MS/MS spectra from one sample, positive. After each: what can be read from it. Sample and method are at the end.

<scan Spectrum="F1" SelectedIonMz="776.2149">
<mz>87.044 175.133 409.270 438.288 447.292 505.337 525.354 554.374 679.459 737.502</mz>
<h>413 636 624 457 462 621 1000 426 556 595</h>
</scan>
Fragments with one fitting formula: 87.044 C4H7O2+. No formula scored well. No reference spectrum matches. tR 589 s.

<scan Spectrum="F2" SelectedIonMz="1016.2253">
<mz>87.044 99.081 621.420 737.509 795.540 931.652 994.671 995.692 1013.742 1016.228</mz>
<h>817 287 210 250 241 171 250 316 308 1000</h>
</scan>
Fragments with one fitting formula: 99.081 C6H11O+, 87.044 C4H7O2+. No formula scored well. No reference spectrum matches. tR 612 s.

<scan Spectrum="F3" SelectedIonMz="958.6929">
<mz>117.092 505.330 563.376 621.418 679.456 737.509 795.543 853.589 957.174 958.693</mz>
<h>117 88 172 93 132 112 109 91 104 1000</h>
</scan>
Fragments with one fitting formula: 117.092 C6H13O2+. No formula scored well. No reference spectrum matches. tR 584 s.

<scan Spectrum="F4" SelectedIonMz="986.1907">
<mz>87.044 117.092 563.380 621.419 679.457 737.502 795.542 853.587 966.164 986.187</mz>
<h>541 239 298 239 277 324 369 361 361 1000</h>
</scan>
Fragments with one fitting formula: 117.092 C6H13O2+, 87.044 C4H7O2+. No formula scored well. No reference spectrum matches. tR 602 s.

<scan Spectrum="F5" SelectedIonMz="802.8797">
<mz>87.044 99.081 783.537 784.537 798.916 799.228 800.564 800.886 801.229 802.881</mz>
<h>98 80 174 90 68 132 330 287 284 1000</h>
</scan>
Fragments with one fitting formula: 99.081 C6H11O+, 87.044 C4H7O2+. No formula scored well. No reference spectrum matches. tR 604 s.

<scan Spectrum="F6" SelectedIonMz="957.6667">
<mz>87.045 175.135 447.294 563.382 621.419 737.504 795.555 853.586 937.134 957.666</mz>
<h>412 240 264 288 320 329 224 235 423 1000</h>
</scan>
Fragments with one fitting formula: 87.045 C4H7O2+. No formula scored well. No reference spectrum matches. tR 591 s.

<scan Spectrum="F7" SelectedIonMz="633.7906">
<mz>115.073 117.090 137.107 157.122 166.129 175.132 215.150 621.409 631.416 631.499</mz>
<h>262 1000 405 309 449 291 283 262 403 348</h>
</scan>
Fragments with one fitting formula: 137.107 C8H13N2+. No formula scored well. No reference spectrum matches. tR 585 s.

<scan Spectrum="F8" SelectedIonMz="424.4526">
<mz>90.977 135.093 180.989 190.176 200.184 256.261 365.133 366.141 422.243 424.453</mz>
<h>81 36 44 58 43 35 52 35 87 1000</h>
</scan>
Ion formula probably C28H58NO+. A better scan would help confirm this. tR 597 s.

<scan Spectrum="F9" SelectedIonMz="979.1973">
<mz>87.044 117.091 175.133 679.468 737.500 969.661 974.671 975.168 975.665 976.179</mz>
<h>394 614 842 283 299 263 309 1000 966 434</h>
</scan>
Fragments with one fitting formula: 117.091 C6H13O2+, 87.044 C4H7O2+. No formula scored well. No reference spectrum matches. tR 598 s.

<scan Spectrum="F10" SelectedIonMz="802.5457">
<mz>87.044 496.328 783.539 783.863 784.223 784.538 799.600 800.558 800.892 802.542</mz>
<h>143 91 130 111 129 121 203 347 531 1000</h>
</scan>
Losses from the precursor: H2O to 784.538. Fragments with one fitting formula: 87.044 C4H7O2+. No formula scored well. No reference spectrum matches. tR 601 s.

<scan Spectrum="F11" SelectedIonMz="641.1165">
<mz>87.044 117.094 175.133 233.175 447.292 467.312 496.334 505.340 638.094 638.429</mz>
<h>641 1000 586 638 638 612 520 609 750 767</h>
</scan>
Ion formula probably C30H25O16+. A better scan would help confirm this. Some main peaks are unassigned, so the spectrum may be mixed. tR 584 s.

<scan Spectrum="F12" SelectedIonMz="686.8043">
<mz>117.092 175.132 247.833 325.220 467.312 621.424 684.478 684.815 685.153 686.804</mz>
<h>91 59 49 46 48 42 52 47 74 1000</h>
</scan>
Fragments with one fitting formula: 117.092 C6H13O2+. No formula scored well. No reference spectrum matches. tR 609 s.

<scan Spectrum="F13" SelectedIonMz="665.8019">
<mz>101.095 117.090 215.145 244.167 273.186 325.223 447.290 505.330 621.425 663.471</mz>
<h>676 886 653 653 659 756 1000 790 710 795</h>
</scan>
Likely inorganic or metal-containing ion. A better scan would help confirm this. Confidence 0.76. tR 595 s.

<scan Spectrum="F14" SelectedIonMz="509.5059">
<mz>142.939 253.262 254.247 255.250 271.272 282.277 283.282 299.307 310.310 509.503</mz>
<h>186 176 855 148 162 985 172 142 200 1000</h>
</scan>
Ion formula probably C32H65N2O2+. A better scan would help confirm this. tR 582 s.

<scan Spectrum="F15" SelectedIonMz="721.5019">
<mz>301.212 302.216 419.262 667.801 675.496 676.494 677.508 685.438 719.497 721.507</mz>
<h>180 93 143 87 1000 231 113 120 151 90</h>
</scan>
Losses from the precursor: CH2O2 to 675.496. Formula candidates: C40H69N2O9+ 0.24. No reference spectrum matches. tR 612 s.

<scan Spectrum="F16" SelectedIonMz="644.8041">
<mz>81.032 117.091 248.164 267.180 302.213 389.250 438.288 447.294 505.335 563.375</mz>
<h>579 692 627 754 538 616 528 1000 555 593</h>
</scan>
No formula scored well. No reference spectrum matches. tR 586 s.

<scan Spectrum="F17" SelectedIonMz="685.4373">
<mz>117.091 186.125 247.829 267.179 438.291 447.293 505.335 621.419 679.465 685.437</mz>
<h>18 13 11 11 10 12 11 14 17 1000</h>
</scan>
Ion formula probably C42H63NaO4P+. This ion alone may not settle the call. tR 616 s.

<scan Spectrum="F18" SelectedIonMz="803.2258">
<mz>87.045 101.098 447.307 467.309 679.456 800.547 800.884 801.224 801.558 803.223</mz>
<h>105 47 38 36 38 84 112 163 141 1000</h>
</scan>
Fragments with one fitting formula: 87.045 C4H7O2+. No formula scored well. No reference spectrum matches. tR 613 s.

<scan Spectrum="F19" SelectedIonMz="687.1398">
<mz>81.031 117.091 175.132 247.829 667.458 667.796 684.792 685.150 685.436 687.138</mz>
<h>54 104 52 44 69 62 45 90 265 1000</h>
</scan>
Fragments with one fitting formula: 117.091 C6H13O2+. No formula scored well. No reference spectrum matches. tR 608 s.

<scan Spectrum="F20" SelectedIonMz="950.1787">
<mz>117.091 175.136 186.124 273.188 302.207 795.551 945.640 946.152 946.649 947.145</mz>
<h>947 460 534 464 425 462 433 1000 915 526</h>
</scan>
No formula scored well. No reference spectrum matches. tR 583 s.

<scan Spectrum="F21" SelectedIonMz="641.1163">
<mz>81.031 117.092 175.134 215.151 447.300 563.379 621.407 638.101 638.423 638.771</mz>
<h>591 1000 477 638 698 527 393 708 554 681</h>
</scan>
Ion formula probably C30H25O16+. A better scan would help confirm this. Some main peaks are unassigned, so the spectrum may be mixed. tR 582 s.

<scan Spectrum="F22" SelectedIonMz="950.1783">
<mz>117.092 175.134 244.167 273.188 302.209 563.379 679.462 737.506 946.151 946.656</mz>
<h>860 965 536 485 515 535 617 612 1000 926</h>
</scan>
No formula scored well. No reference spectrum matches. tR 585 s.

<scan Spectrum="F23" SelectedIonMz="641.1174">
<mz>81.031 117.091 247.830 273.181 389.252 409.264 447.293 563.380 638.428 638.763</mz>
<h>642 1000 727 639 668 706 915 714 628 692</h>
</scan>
Ion formula probably C30H25O16+. A better scan would help confirm this. Some main peaks are unassigned, so the spectrum may be mixed. tR 585 s.

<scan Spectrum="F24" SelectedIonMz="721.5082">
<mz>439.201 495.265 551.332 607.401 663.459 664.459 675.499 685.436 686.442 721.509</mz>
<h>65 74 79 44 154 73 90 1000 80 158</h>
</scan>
Ion formula probably C44H70N2O4P+. This ion alone may not settle the call. Some main peaks are unassigned, so the spectrum may be mixed. tR 616 s.

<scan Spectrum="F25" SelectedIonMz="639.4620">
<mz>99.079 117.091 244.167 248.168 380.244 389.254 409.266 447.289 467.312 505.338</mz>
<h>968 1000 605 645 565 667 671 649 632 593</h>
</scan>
Fragments with one fitting formula: 117.091 C6H13O2+. No formula scored well. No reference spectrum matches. tR 588 s.

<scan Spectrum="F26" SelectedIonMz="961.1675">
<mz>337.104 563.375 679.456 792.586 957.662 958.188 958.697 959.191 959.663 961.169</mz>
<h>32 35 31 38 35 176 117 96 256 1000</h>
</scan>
No formula scored well. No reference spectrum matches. tR 581 s.

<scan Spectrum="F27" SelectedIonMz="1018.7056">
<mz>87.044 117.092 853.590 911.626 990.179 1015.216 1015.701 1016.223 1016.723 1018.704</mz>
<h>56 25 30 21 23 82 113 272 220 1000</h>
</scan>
Fragments with one fitting formula: 87.044 C4H7O2+. No formula scored well. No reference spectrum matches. tR 611 s.

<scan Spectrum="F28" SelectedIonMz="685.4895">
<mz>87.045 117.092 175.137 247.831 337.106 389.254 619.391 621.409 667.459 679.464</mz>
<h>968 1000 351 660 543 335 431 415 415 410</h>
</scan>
Fragments with one fitting formula: 117.092 C6H13O2+, 87.045 C4H7O2+. No formula scored well. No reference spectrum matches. tR 607 s.

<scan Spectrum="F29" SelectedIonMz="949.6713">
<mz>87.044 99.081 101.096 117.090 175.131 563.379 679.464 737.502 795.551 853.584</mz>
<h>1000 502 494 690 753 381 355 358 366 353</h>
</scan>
Fragments with one fitting formula: 99.081 C6H11O+, 87.044 C4H7O2+. No formula scored well. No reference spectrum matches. tR 590 s.

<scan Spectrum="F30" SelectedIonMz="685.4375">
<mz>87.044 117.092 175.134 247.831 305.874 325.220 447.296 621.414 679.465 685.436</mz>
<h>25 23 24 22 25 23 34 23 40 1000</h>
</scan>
Ion formula probably C42H63NaO4P+. This ion alone may not settle the call. tR 615 s.

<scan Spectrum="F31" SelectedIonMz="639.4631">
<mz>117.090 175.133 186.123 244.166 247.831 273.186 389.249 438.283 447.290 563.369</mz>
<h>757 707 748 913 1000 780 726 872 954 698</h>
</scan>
No formula scored well. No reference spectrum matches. tR 587 s.

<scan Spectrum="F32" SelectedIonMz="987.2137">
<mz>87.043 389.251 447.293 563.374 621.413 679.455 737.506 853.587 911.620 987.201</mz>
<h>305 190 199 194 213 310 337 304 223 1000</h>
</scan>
Fragments with one fitting formula: 87.043 C4H7O2+. No formula scored well. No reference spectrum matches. tR 606 s.

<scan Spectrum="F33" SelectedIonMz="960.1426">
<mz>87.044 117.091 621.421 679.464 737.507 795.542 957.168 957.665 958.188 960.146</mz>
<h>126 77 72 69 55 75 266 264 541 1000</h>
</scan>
Fragments with one fitting formula: 117.091 C6H13O2+, 87.044 C4H7O2+. No formula scored well. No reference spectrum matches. tR 591 s.

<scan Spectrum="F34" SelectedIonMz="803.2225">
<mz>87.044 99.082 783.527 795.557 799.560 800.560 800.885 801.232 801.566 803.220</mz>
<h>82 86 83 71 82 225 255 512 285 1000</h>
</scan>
Fragments with one fitting formula: 87.044 C4H7O2+. No formula scored well. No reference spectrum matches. tR 612 s.

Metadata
Organism: Homo sapiens
Instrument: maXis
Preparation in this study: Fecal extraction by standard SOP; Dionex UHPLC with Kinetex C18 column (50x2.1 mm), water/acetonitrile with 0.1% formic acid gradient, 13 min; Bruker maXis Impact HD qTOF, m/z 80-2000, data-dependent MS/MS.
Material: feces
Project: Danone fermentation study
